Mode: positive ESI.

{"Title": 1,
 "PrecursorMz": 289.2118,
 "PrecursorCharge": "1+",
 "data": {"69.070": [5.2, "C5H9+"],"70.065": [52.9, "C4H8N+"],"72.081": 3.4,"81.070": [5.0, "C6H9+"],"86.096": [13.8, "C5H12N+"],"95.085": [4.0, "C7H11+"],"97.065": 3.7,"101.060": [4.3, "C5H9O2+"],"120.081": [40.7, "C8H10N+"],"130.086": [83.8, "C6H12NO2+"],"132.102": [9.3, "C6H14NO2+"],"133.101": 3.3,"151.072": 6.9,"153.054": [15.0, "C8H9O3+"],"163.073": 5.9,"165.088": 11.0,"166.122": 4.5,"172.075": 3.8,"184.133": [43.6, "C10H18NO2+"],"185.136": 3.6,"195.099": 10.4,"212.128": [11.5, "C11H18NO3+"],"226.143": [10.0, "C12H20NO3+"],"244.099": 6.2,"244.154": [100.0, "C12H22NO4+"],"245.158": 6.8,"248.097": 4.3,"271.060": 4.0,"271.168": 4.0,"272.128": 34.2}}
Tentative composition C14H29N2O4+. RT 3.8 min.

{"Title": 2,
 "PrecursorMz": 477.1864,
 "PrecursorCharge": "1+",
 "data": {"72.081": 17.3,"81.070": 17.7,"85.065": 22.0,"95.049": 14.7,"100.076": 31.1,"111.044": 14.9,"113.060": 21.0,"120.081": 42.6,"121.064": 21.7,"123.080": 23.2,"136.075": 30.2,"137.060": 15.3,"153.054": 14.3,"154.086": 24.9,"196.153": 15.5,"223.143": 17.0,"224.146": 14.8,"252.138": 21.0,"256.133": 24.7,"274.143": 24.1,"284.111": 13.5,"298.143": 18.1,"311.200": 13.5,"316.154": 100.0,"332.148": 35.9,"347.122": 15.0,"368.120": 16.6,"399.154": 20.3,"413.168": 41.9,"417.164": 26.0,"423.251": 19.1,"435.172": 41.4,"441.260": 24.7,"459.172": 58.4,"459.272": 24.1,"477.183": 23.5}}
Neutral losses: C2H4O2 to 417.164. By mass alone: 154.086 C8H12NO2+, 153.054 C8H9O3+, 137.060 C8H9O2+, 136.075 C8H10NO+, 123.080 C8H11O+, 121.064 C8H9O+, 120.081 C8H10N+, 113.060 C6H9O2+, 111.044 C6H7O2+, 100.076 C5H10NO+, 95.049 C6H7O+, 85.065 C5H9O+, 81.070 C6H9+, 72.081 C4H10N+. Often a marker: 136.075 (tyrosine immonium), 120.081 (phenylalanine immonium); isomers are possible. No confident formula. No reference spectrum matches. RT 3.8 min.

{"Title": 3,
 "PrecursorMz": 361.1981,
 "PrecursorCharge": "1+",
 "data": {"72.081": 3.6,"81.070": [2.6, "C6H9+"],"86.096": 3.0,"95.085": [2.4, "C7H11+"],"105.070": [2.3, "C8H9+"],"109.101": [2.7, "C8H13+"],"149.070": 2.8,"163.036": [3.5, "C7H8NaO3+"],"163.073": [6.6, "C8H12NaO2+"],"165.088": [3.2, "C8H14NaO2+"],"177.088": [26.7, "C9H14NaO2+"],"178.092": 15.4,"188.070": 2.4,"193.083": [15.3, "C9H14NaO3+"],"194.117": 6.7,"195.100": [3.8, "C11H15O3+"],"202.106": 2.9,"203.103": [4.9, "C11H16NaO2+"],"207.099": [9.1, "C10H16NaO3+"],"208.102": 8.4,"211.093": [3.4, "C9H16NaO4+"],"216.100": 4.3,"223.093": [14.1, "C10H16NaO4+"],"230.081": 2.8,"231.064": 16.6,"241.104": [4.4, "C10H18NaO5+"],"261.146": [32.7, "C14H22NaO3+"],"262.105": 14.0,"262.149": 3.7,"277.071": 10.1,"303.049": 5.2,"321.060": 18.8,"333.075": 3.0,"343.151": 3.0,"343.190": 3.1,"361.198": [100.0, "C19H30NaO5+ (precursor)"]}}
Tentative composition C19H30NaO5+. This ion alone may not settle the call. RT 3.8 min.

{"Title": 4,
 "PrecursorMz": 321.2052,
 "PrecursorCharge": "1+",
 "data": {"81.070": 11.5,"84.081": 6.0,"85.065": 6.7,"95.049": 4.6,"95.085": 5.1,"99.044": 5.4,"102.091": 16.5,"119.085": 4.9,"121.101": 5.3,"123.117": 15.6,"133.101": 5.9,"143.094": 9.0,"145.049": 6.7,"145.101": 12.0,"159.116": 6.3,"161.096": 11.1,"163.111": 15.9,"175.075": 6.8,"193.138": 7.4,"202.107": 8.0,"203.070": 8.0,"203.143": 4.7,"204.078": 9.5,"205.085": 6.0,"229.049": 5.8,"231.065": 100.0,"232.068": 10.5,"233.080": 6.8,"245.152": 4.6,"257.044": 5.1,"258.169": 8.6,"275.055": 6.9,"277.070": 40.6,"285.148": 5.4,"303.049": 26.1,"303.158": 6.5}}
The ion is C19H29O4+. A better scan would help confirm this. Some main peaks are unassigned, so the spectrum may be mixed. RT 3.8 min.

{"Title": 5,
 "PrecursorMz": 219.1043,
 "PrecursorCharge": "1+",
 "data": {"55.054": [5.3, "C4H7+"],"67.054": [7.6, "C5H7+"],"69.070": [7.0, "C5H9+"],"71.085": [9.8, "C5H11+"],"79.054": [15.2, "C6H7+"],"81.070": [11.6, "C6H9+"],"85.010": [90.4, "C4H5S+"],"87.026": [16.2, "C4H7S+"],"91.054": [5.2, "C7H7+"],"93.070": [25.8, "C7H9+"],"95.085": [10.9, "C7H11+"],"99.026": [20.4, "C5H7S+"],"105.070": [8.2, "C8H9+"],"107.086": [6.3, "C8H11+"],"113.042": [12.2, "C6H9S+"],"119.085": [5.0, "C9H11+"],"121.101": [34.3, "C9H13+"],"123.117": [5.8, "C9H15+"],"131.016": [29.3, "C5H7O2S+"],"131.085": [8.3, "C10H11+"],"145.101": 6.3,"155.089": [100.0, "C9H15S+"],"159.092": 13.9,"159.116": 8.6,"160.075": 26.7,"163.074": 5.6,"173.097": 10.5,"173.132": 6.3,"177.090": 10.9,"177.102": 7.6,"179.069": 5.2,"191.070": 17.9,"201.054": 7.1,"201.093": [52.8, "C10H17O2S+"],"201.127": 5.4,"219.104": [93.0, "C10H19O3S+ (precursor)"]}}
C10H19O3S+; most likely C10H18O3S as [M+H]+. No structure assigned. RT 3.9 min.

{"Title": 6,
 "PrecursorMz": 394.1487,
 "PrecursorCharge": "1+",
 "data": {"83.049": [5.0, "C5H7O+"],"100.112": 3.0,"135.044": 3.9,"139.039": [23.2, "C7H7O3+"],"177.090": [4.4, "C11H13O2+"],"203.106": [100.0, "C13H15O2+"],"204.110": 9.5,"247.096": [10.8, "C14H15O4+"]}}
Tentative composition C19H24NO8+. RT 3.9 min.

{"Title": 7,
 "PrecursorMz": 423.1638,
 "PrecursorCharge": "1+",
 "data": {"81.070": [6.2, "C6H9+"],"86.096": 3.4,"93.070": 3.9,"95.049": [6.1, "C6H7O+"],"95.085": 3.9,"97.028": [5.4, "C5H5O2+"],"97.065": [5.4, "C6H9O+"],"99.044": 3.4,"109.028": [6.0, "C6H5O2+"],"109.065": [5.3, "C7H9O+"],"119.085": [8.9, "C9H11+"],"121.028": [44.8, "C7H5O2+"],"121.064": [4.3, "C8H9O+"],"123.044": [7.2, "C7H7O2+"],"123.080": [6.2, "C8H11O+"],"125.059": [9.6, "C7H9O2+"],"135.044": [6.5, "C8H7O2+"],"137.059": [41.2, "C8H9O2+"],"139.039": [6.2, "C7H7O3+"],"149.059": [9.1, "C9H9O2+"],"151.039": [9.4, "C8H7O3+"],"153.054": [89.2, "C8H9O3+"],"154.058": 4.9,"177.054": [37.1, "C10H9O3+"],"179.070": [6.9, "C10H11O3+"],"183.064": [5.4, "C9H11O4+"],"195.065": [6.7, "C10H11O4+"],"196.094": 6.0,"197.080": [100.0, "C10H13O4+"],"198.084": 6.8,"221.092": 6.6,"230.139": 3.4,"348.216": 5.5,"378.152": 3.5,"396.165": 5.2,"406.259": 5.4}}
C21H27O9+; most likely C21H26O9 as [M+H]+. No structure assigned. RT 3.9 min.

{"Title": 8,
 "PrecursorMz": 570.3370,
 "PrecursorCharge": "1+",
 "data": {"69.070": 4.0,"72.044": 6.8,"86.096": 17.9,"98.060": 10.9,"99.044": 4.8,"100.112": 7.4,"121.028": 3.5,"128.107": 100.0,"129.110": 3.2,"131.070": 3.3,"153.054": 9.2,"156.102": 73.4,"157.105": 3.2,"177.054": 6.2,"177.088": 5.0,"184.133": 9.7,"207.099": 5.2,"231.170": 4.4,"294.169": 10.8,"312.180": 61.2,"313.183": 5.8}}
By mass alone: 156.102 C8H14NO2+, 153.054 C8H9O3+, 128.107 C7H14NO+, 100.112 C6H14N+, 98.060 C5H8NO+, 86.096 C5H12N+, 72.044 C3H6NO+. Tentative formulas, best first: C31H49NNaO7+, score 0.09. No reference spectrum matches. RT 3.9 min.

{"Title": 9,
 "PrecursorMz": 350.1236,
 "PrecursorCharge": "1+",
 "data": {"55.054": [11.1, "C4H7+"],"67.054": [11.8, "C5H7+"],"69.070": [22.2, "C5H9+"],"79.054": [9.3, "C6H7+"],"81.070": [16.7, "C6H9+"],"83.013": [9.4, "C4H3O2+"],"83.049": [9.8, "C5H7O+"],"85.065": [47.4, "C5H9O+"],"93.070": [18.2, "C7H9+"],"95.049": [13.7, "C6H7O+"],"97.065": [32.6, "C6H9O+"],"99.044": [10.6, "C5H7O2+"],"107.085": [16.4, "C8H11+"],"111.044": [10.5, "C6H7O2+"],"113.023": [16.9, "C5H5O3+"],"117.070": [12.1, "C9H9+"],"121.065": [32.0, "C8H9O+"],"121.101": [9.9, "C9H13+"],"135.080": [39.1, "C9H11O+"],"139.039": [27.4, "C7H7O3+"],"139.075": [15.7, "C8H11O2+"],"148.039": [36.8, "C8H6NO2+"],"153.091": [22.5, "C9H13O2+"],"163.073": 78.7,"176.070": [11.5, "C10H10NO2+"],"177.089": 13.4,"181.086": [100.0, "C10H13O3+"],"194.045": [53.0, "C9H8NO4+"],"207.099": 16.4,"213.058": 14.1,"225.109": 20.0,"227.073": 30.9,"241.107": [18.0, "C12H17O5+"],"255.068": 12.5,"273.079": 34.4,"331.154": 9.6}}
C17H20NO7+; most likely C17H19NO7 as [M+H]+. No structure assigned. A better scan would help confirm this. RT 4.0 min.

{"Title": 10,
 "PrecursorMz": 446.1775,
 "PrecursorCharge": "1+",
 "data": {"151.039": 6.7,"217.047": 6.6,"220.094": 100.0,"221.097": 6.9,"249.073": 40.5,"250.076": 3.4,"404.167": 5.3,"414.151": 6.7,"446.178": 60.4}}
Tentative formulas, best first: C21H29NNaO8+, score 0.17. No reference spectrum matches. RT 4.1 min.

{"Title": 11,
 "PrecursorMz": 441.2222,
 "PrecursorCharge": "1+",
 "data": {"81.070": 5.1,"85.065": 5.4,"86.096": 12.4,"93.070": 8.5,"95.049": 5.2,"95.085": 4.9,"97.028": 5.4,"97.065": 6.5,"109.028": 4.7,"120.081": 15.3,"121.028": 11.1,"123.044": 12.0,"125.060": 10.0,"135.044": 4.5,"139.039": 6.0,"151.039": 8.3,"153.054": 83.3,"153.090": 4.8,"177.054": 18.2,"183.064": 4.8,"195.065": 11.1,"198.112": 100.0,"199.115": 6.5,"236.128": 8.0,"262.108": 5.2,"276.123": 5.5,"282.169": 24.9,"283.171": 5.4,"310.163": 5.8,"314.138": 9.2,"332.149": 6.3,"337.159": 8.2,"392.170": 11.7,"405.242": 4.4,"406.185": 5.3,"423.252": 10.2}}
Tentative formulas, best first: C21H33N2O8+, score 0.66. Assuming C21H33N2O8+: peaks explained: 406.185 C21H28NO7+, 392.170 C20H26NO7+, 337.159 C13H25N2O8+, 332.149 C18H22NO5+, 314.138 C18H20NO4+, 310.163 C16H24NO5+, 282.169 C15H24NO4+, 276.123 C15H18NO4+, 262.108 C14H16NO4+, 236.128 C13H18NO3+, 198.112 C10H16NO3+, 195.065 C10H11O4+, 183.064 C9H11O4+, 177.054 C10H9O3+, 153.090 C9H13O2+, 153.054 C8H9O3+, 151.039 C8H7O3+, 139.039 C7H7O3+, 135.044 C8H7O2+, 125.060 C7H9O2+, 123.044 C7H7O2+, 121.028 C7H5O2+, 120.081 C8H10N+, 109.028 C6H5O2+, 97.065 C6H9O+, 97.028 C5H5O2+, 95.085 C7H11+, 95.049 C6H7O+, 93.070 C7H9+, 86.096 C5H12N+, 85.065 C5H9O+, 81.070 C6H9+. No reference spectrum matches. RT 4.1 min.

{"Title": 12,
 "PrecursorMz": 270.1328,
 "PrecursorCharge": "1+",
 "data": {"55.054": [15.3, "C4H7+"],"69.070": 3.5,"73.065": [9.9, "C4H9O+"],"75.044": [77.1, "C3H7O2+"],"81.070": [6.6, "C6H9+"],"83.049": [6.6, "C5H7O+"],"86.096": [6.3, "C5H12N+"],"93.070": 3.8,"95.085": [6.5, "C7H11+"],"100.076": [6.1, "C5H10NO+"],"101.060": [8.0, "C5H9O2+"],"107.085": [4.5, "C8H11+"],"109.065": 3.9,"109.101": [4.5, "C8H13+"],"111.080": 3.8,"115.075": [40.3, "C6H11O2+"],"138.055": [61.9, "C7H8NO2+"],"141.054": 3.9,"150.091": [9.4, "C9H12NO+"],"163.072": 45.9,"164.077": 4.1,"165.089": 8.7,"177.088": 50.2,"178.086": [13.8, "C10H12NO2+"],"183.065": [8.4, "C9H11O4+"],"195.149": 5.8,"207.099": 9.9,"209.117": [6.0, "C12H17O3+"],"224.127": [31.8, "C12H18NO3+"],"225.111": [5.2, "C12H17O4+"],"234.148": 3.6,"238.107": [100.0, "C12H16NO4+"],"239.110": 5.6,"241.155": 7.9,"251.126": 4.4,"252.123": [25.1, "C13H18NO4+"]}}
C13H20NO5+; most likely C13H19NO5 as [M+H]+. No structure assigned. RT 4.1 min.

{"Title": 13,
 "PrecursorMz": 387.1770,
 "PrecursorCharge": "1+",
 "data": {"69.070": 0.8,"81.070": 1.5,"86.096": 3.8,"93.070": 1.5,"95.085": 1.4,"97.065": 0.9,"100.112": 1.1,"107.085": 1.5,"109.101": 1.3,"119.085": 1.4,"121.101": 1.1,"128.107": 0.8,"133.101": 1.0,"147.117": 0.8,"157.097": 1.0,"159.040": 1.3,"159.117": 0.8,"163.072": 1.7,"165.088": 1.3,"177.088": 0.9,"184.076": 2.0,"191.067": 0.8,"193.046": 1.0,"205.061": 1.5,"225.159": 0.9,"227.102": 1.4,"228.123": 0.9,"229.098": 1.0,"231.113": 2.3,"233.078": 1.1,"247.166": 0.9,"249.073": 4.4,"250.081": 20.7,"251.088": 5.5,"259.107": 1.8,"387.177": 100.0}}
By mass alone: 121.101 C9H13+, 119.085 C9H11+, 109.101 C8H13+, 107.085 C8H11+, 100.112 C6H14N+, 95.085 C7H11+, 93.070 C7H9+, 86.096 C5H12N+, 81.070 C6H9+. No confident formula. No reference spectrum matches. RT 4.1 min.

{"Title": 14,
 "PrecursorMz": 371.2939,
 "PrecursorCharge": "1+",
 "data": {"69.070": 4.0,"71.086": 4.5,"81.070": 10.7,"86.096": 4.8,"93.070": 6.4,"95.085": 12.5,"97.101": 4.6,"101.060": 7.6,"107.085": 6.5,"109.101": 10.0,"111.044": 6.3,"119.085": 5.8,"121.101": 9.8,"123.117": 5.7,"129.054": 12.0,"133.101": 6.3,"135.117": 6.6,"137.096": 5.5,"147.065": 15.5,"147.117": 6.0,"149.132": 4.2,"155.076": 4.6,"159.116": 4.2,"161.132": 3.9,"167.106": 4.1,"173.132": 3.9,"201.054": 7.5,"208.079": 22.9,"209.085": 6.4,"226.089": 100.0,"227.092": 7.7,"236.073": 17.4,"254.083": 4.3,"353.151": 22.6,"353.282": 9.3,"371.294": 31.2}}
Tentative composition C25H39O2+. Some main peaks are unassigned, so the spectrum may be mixed. RT 4.2 min.

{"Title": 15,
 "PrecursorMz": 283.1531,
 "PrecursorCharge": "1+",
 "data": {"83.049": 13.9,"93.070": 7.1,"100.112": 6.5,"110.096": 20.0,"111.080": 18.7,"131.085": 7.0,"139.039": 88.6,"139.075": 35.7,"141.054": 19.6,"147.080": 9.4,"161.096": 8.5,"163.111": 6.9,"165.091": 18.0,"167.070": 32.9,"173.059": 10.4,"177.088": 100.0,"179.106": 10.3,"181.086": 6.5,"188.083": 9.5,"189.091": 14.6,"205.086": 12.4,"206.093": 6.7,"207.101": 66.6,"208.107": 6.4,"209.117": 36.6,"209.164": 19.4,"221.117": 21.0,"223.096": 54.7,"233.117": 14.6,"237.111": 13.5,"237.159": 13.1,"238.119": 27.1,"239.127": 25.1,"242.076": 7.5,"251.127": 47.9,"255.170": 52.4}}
Reads as calcium adduct ion (CaC9H27N2O5+). RT 4.2 min.

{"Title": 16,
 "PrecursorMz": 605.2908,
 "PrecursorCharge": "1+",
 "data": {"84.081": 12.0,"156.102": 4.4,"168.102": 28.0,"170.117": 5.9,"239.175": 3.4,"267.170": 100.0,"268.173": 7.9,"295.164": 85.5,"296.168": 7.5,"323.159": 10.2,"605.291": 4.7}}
By mass alone: 170.117 C9H16NO2+, 84.081 C5H10N+. No confident formula. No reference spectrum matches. RT 4.2 min.

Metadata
Species: Alternaria
Mass spectrometer: Q Exactive
Study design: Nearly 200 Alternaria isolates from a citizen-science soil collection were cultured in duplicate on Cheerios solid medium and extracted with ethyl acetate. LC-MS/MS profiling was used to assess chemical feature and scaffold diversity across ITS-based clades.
Time: 3 weeks
Extract: ethyl acetate
Method: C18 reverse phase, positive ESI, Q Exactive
Material: fungal culture extract
Dataset: Chemical and Genetic Fungal Diversity
